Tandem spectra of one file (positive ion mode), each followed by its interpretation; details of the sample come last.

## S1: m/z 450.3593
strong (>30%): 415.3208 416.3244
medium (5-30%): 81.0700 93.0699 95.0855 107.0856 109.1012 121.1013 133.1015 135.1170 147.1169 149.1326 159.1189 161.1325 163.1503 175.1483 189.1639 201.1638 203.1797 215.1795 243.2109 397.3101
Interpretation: Ion C27H48NO4+, likely [M+NH4]+ of C27H44O4; structure open. Likely class: Steroids and steroid derivatives. RT 4.5 min.
Peaks:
- 81.0700 C6H9+
- 93.0699 C7H9+
- 95.0855 C7H11+
- 107.0856 C8H11+
- 109.1012 C8H13+
- 121.1013 C9H13+
- 133.1015 C10H13+
- 135.1170 C10H15+
- 147.1169 C11H15+
- 149.1326 C11H17+
- 161.1325 C12H17+
- 175.1483 C13H19+
- 189.1639 C14H21+
- 201.1638 C15H21+
- 203.1797 C15H23+
- 215.1795 C16H23+
- 243.2109 C18H27+
- 397.3101 C27H41O2+ loss of 2 H2O + NH3
- 415.3208 C27H43O3+ loss of H2O + NH3

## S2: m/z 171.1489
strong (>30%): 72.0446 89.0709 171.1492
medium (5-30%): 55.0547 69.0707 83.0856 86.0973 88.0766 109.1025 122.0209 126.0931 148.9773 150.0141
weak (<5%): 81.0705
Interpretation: Ion C9H19N2O+, likely [M+H]+ of C9H18N2O; structure open. RT 4.5 min.
Peaks:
- 55.0547 C4H7+
- 69.0707 C5H9+
- 72.0446 C3H6NO+ loss of C6H13N
- 81.0705 C6H9+ loss of C3H10N2O
- 83.0856 C6H11+ loss of C3H8N2O
- 86.0973 C5H12N+ loss of C4H7NO
- 88.0766 C4H10NO+ loss of C5H9N
- 89.0709 C3H9N2O+ loss of C6H10
- 171.1492 C9H19N2O+ precursor
Candidates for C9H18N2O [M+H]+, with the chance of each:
- 3-Cyclohexyl-1,1-dimethylurea, CN(C)C(=O)NC1CCCCC1, p=26%
- not listed, p=74%

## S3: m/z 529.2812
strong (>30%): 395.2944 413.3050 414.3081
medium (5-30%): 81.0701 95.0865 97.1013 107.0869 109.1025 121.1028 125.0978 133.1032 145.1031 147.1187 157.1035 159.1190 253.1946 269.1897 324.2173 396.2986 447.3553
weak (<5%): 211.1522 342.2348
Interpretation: Ion formula C27H45O8S+; adduct and structure open. Another ion of the same compound would help confirm this. RT 4.5 min.

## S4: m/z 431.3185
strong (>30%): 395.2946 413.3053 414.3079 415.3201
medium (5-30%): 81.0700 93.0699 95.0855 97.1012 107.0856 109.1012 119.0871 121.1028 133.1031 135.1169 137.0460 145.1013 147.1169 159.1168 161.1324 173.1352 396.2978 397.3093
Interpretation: Best ion formula, uncertain: C27H43O4+. A better scan would help confirm this. RT 4.5 min.
Peaks:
- 81.0700 C6H9+
- 93.0699 C7H9+
- 95.0855 C7H11+
- 97.1012 C7H13+
- 107.0856 C8H11+
- 109.1012 C8H13+
- 135.1169 C10H15+
- 145.1013 C11H13+
- 147.1169 C11H15+
- 159.1168 C12H15+
- 161.1324 C12H17+
- 395.2946 C27H39O2+ loss of 2 H2O
- 413.3053 C27H41O3+ loss of H2O

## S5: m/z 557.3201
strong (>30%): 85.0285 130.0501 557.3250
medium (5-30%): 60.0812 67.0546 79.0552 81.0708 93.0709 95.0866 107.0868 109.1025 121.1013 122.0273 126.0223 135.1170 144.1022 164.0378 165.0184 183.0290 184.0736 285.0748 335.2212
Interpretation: Low-mass fragments fit 135.1170 C10H15+, 130.0501 C5H8NO3+, 121.1013 C9H13+, 107.0868 C8H11+, 95.0866 C7H11+, 93.0709 C7H9+, 85.0285 C4H5O2+, 81.0708 C6H9+, 79.0552 C6H7+, 67.0546 C5H7+, 60.0812 C3H10N+. No formula scored well. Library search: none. RT 4.5 min.

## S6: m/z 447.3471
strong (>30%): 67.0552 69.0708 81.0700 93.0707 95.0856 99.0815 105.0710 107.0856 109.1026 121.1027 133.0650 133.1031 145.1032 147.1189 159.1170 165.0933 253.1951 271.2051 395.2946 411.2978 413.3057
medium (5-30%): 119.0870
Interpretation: Ion formula C28H47O4+; adduct and structure open. A better scan would help confirm this. RT 4.5 min.
Peaks:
- 67.0552 C5H7+
- 69.0708 C5H9+
- 81.0700 C6H9+
- 93.0707 C7H9+
- 95.0856 C7H11+
- 99.0815 C6H11O+
- 105.0710 C8H9+
- 107.0856 C8H11+
- 133.0650 C9H9O+
- 159.1170 C12H15+
- 271.2051 C19H27O+
- 395.2946 C27H39O2+ loss of CH8O2
- 413.3057 C27H41O3+ loss of CH6O

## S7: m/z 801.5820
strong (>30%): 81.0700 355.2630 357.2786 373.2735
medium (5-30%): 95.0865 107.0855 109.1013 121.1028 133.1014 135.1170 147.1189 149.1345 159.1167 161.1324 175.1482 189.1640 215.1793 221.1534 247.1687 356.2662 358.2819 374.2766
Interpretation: Low-mass fragments fit 161.1324 C12H17+, 159.1167 C12H15+, 135.1170 C10H15+, 133.1014 C10H13+, 109.1013 C8H13+, 107.0855 C8H11+, 95.0865 C7H11+, 81.0700 C6H9+. No formula scored well. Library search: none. RT 4.5 min.

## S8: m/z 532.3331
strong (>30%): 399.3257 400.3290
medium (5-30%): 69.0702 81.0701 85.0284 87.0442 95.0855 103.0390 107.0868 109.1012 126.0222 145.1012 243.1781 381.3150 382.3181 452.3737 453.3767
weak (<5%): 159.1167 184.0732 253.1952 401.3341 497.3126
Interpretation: Low-mass fragments fit 145.1012 C11H13+, 109.1012 C8H13+, 107.0868 C8H11+, 103.0390 C4H7O3+, 95.0855 C7H11+, 87.0442 C4H7O2+, 85.0284 C4H5O2+, 81.0701 C6H9+, 69.0702 C5H9+. No formula scored well. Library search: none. RT 4.6 min.

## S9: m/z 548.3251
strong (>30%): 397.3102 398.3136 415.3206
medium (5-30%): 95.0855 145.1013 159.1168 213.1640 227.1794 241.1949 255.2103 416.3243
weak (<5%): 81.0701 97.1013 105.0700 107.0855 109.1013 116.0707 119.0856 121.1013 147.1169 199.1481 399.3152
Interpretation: Ion C27H50NO8S+, likely [M+NH4]+ of C27H46O8S; structure open. RT 4.6 min.

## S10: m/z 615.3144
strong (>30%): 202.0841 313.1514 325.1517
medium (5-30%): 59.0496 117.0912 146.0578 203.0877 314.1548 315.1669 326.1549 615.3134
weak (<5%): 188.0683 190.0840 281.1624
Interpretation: [M+Na]+ of C33H44N4O6; best candidate, uncertain: Urobilinogen, CCC1=C(C)C(Cc2[nH]c(Cc3[nH]c(CC4NC(=O)C(C)=C4CC)c(C)c3CCC(=O)O)c(CCC(=O)O)c2C)NC1=O. Likely class: Tetrapyrroles and derivatives. RT 4.6 min.
Peaks:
- 59.0496 C3H7O+
- 117.0912 C6H13O2+
- 146.0578 C7H9NNaO+
- 202.0841 C10H13NNaO2+
- 615.3134 C33H44N4NaO6+ precursor
Candidates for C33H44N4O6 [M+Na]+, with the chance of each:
- Urobilinogen, CCC1=C(C)C(Cc2[nH]c(Cc3[nH]c(CC4NC(=O)C(C)=C4CC)c(C)c3CCC(=O)O)c(CCC(=O)O)c2C)NC1=O, p=55%
- CCC1=C(C)C(Cc2[nH]c(Cc3[nH]c(CC4NC(=O)C(CC)=C4C)c(C)c3CCC(=O)O)c(CCC(=O)O)c2C)NC1=O, p=16%
- not listed, p=29%

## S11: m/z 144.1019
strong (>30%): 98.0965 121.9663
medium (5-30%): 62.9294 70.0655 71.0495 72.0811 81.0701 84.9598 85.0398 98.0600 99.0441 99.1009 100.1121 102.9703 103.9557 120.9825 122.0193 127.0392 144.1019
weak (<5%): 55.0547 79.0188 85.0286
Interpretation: Ion formula C7H14NO2+; adduct and structure open. Some main peaks are unassigned, so the spectrum may be mixed. RT 4.6 min.

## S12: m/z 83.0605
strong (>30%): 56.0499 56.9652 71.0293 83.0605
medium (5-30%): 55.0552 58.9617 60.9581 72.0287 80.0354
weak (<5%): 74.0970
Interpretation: Ion formula C4H7N2+; adduct and structure open. A better scan would help confirm this. RT 4.6 min.

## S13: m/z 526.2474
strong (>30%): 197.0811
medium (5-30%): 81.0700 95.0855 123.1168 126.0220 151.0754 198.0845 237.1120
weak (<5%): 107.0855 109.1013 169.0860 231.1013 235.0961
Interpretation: Low-mass fragments fit 123.1168 C9H15+, 95.0855 C7H11+, 81.0700 C6H9+. No formula scored well. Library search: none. RT 4.6 min.

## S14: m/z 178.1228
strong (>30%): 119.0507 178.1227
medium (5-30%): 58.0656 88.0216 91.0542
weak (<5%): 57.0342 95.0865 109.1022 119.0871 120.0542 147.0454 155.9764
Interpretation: Ion formula C11H16NO+; adduct and structure open. A better scan would help confirm this. RT 4.7 min.

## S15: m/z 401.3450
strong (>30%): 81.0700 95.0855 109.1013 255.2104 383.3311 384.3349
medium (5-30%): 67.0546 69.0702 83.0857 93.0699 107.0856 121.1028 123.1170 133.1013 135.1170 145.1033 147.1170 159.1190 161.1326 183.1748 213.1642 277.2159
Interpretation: [M+H-2H2O]+ of C27H48O4; probably 5beta-cholestane-3alpha,7alpha,12alpha,26-tetrol, CC(CO)CCCC(C)C1CCC2C3C(O)CC4CC(O)CCC4(C)C3CC(O)C12C or a near isomer. Likely class: Steroids and steroid derivatives. RT 4.7 min.
Peaks:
- 67.0546 C5H7+
- 69.0702 C5H9+
- 81.0700 C6H9+
- 83.0857 C6H11+
- 93.0699 C7H9+
- 95.0855 C7H11+
- 107.0856 C8H11+
- 109.1013 C8H13+
- 123.1170 C9H15+
- 133.1013 C10H13+
- 135.1170 C10H15+
- 147.1170 C11H15+
- 161.1326 C12H17+
- 183.1748 C12H23O+
- 213.1642 C16H21+
- 255.2104 C19H27+
- 277.2159 C18H29O2+
- 383.3311 C27H43O+ loss of H2O
Candidates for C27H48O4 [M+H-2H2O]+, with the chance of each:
- 5beta-cholestane-3alpha,7alpha,12alpha,26-tetrol, CC(CO)CCCC(C)C1CCC2C3C(O)CC4CC(O)CCC4(C)C3CC(O)C12C, p=24%
- not listed, p=76%

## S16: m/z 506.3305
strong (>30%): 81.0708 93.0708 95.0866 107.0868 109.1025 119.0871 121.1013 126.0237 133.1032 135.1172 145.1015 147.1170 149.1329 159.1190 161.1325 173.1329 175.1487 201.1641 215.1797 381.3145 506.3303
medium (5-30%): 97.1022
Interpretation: Ion formula C29H48NO4S+; adduct and structure open. Likely class: Steroids and steroid derivatives. RT 4.7 min.
Peaks:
- 81.0708 C6H9+
- 93.0708 C7H9+
- 95.0866 C7H11+
- 97.1022 C7H13+
- 107.0868 C8H11+
- 121.1013 C9H13+
- 135.1172 C10H15+
- 145.1015 C11H13+
- 147.1170 C11H15+
- 149.1329 C11H17+
- 161.1325 C12H17+
- 173.1329 C13H17+
- 175.1487 C13H19+
- 201.1641 C15H21+
- 215.1797 C16H23+
- 381.3145 C27H41O+
- 506.3303 C29H48NO4S+ precursor

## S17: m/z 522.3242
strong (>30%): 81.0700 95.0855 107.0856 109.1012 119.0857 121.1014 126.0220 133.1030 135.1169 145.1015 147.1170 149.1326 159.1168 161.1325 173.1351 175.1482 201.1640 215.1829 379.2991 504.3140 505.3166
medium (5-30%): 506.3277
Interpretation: Best ion formula, uncertain: C29H48NO5S+. RT 4.7 min.
Peaks:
- 81.0700 C6H9+
- 95.0855 C7H11+
- 107.0856 C8H11+
- 109.1012 C8H13+
- 119.0857 C9H11+
- 121.1014 C9H13+
- 126.0220 C2H8NO3S+
- 135.1169 C10H15+
- 145.1015 C11H13+
- 147.1170 C11H15+
- 149.1326 C11H17+
- 159.1168 C12H15+
- 161.1325 C12H17+
- 173.1351 C10H21S+
- 175.1482 C13H19+
- 201.1640 C15H21+
- 215.1829 C13H27S+
- 379.2991 C27H39O+
- 504.3140 C29H46NO4S+ loss of H2O

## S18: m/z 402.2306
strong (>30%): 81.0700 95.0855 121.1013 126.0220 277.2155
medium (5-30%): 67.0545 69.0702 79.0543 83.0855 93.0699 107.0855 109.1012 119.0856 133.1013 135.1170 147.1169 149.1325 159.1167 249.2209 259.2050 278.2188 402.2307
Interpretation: Tentatively the lipid FA 18:3;O amide of taurine (C20H35NO5S, [M+H]+). RT 4.7 min.
Peaks:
- 67.0545 C5H7+
- 69.0702 C5H9+
- 79.0543 C6H7+
- 81.0700 C6H9+
- 83.0855 C6H11+
- 93.0699 C7H9+
- 95.0855 C7H11+
- 107.0855 C8H11+
- 109.1012 C8H13+
- 119.0856 C9H11+
- 121.1013 C9H13+
- 126.0220 C2H8NO3S+
- 133.1013 C10H13+
- 135.1170 C10H15+
- 147.1169 C11H15+
- 149.1325 C11H17+
- 159.1167 C12H15+
- 249.2209 C17H29O+
- 259.2050 C18H27O+
- 277.2155 C18H29O2+
- 402.2307 C20H36NO5S+ precursor

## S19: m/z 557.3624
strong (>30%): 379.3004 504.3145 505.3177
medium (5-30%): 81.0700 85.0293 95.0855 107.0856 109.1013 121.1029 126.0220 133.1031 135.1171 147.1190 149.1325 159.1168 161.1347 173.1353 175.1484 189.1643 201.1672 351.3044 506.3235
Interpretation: Ion C29H53N2O6S+, likely [M+NH4]+ of C29H49NO6S; structure open. Likely class: Steroids and steroid derivatives. RT 4.7 min.
Peaks:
- 81.0700 C6H9+
- 85.0293 C4H5O2+
- 95.0855 C7H11+
- 107.0856 C8H11+
- 109.1013 C8H13+
- 126.0220 C2H8NO3S+
- 135.1171 C10H15+
- 149.1325 C11H17+
- 159.1168 C12H15+
- 173.1353 C10H21S+
- 175.1484 C13H19+
- 189.1643 C14H21+
- 201.1672 C12H25S+
- 351.3044 C26H39+
- 504.3145 C29H46NO4S+ loss of 2 H2O + NH3

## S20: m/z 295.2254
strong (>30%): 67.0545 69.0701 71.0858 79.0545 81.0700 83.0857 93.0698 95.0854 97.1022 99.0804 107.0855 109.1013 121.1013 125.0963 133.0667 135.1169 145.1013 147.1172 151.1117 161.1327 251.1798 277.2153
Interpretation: Ion C18H31O3+, likely [M+H]+ of C18H30O3; structure open. Likely class: Fatty Acyls. RT 4.7 min.
Peaks:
- 67.0545 C5H7+
- 69.0701 C5H9+
- 71.0858 C5H11+
- 79.0545 C6H7+
- 81.0700 C6H9+
- 83.0857 C6H11+
- 93.0698 C7H9+
- 95.0854 C7H11+
- 97.1022 C7H13+
- 99.0804 C6H11O+
- 107.0855 C8H11+
- 109.1013 C8H13+
- 121.1013 C9H13+
- 125.0963 C8H13O+
- 135.1169 C10H15+
- 145.1013 C11H13+
- 147.1172 C11H15+
- 151.1117 C10H15O+
- 161.1327 C12H17+
- 277.2153 C18H29O2+ loss of H2O

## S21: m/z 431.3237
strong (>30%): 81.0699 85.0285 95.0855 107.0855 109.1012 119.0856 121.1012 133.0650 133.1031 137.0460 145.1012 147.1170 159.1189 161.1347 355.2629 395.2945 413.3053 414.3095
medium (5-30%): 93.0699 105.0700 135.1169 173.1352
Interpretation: Low-mass fragments fit 147.1170 C11H15+, 145.1012 C11H13+, 135.1169 C10H15+, 121.1012 C9H13+, 119.0856 C9H11+, 109.1012 C8H13+, 107.0855 C8H11+, 105.0700 C8H9+, 95.0855 C7H11+, 93.0699 C7H9+, 85.0285 C4H5O2+, 81.0699 C6H9+. No formula scored well. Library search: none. RT 4.7 min.

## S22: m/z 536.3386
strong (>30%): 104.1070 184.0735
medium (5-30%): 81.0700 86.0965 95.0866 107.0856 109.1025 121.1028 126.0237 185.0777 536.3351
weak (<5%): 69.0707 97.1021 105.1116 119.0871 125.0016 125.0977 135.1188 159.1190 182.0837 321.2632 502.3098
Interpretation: Tentatively the lipid LPC 18:2;O (C26H50NO8P, [M+H]+). RT 4.7 min.
Peaks:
- 81.0700 C6H9+
- 86.0965 C5H12N+
- 95.0866 C7H11+
- 104.1070 C5H14NO+
- 107.0856 C8H11+
- 109.1025 C8H13+
- 184.0735 C5H15NO4P+
- 536.3351 C26H51NO8P+ precursor

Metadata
Source: Mus musculus
MS platform: Q-Exactive
Preparation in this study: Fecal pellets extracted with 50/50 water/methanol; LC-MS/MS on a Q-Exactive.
Treatment: intermittent hypoxia (IHH)
Extract: 50/50 water/methanol
Latitude and longitude as deposited: 32.84 N, 117.26 W
Medium: high-fat diet
Dose: 8 weeks
Setting: In chamber
Time: collection 17
Material: feces
Genotype: LDLR knockout
Cage: 2
Study: Mouse Fecal Metabolites
Tags: Mouse, Fecal, Feces
